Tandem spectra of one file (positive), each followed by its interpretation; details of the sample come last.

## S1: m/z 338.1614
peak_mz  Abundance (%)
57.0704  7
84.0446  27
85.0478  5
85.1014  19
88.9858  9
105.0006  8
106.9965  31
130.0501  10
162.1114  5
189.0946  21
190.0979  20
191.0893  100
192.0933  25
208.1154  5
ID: Not annotated. tR 3.6 min.

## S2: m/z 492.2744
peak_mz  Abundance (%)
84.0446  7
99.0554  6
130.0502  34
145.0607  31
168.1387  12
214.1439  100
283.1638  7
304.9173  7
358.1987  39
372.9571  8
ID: Formula candidates: C22H42N3O7S+ 0.24. tR 3.7 min.

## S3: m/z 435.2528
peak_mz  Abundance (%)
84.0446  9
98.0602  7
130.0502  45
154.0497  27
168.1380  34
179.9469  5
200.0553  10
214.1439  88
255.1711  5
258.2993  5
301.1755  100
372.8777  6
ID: Formula candidates: C20H39N2O6S+ 0.52. If right, neutral C20H38N2O6S, [M+H]+. Assuming C20H39N2O6S+: peaks explained: 301.1755 C14H25N2O5+, 255.1711 C13H23N2O3+, 214.1439 C11H20NO3+, 200.0553 C8H10NO5+, 168.1380 C10H18NO+, 154.0497 C7H8NO3+, 130.0502 C5H8NO3+, 98.0602 C5H8NO+, 84.0446 C4H6NO+. tR 3.8 min.

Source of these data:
Instrument: Q Exactive
Preparation in this study: Sigma standard mixtures with sulfadimethoxine as internal standard; C18 reversed-phase UHPLC on Thermo Q Exactive, LC-MS/MS, 5 µL injection.
Material: Sigma chemical standard mixture
Run type: standard
Method: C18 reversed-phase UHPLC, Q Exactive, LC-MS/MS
Title: ONR - Primary - Standards
Repository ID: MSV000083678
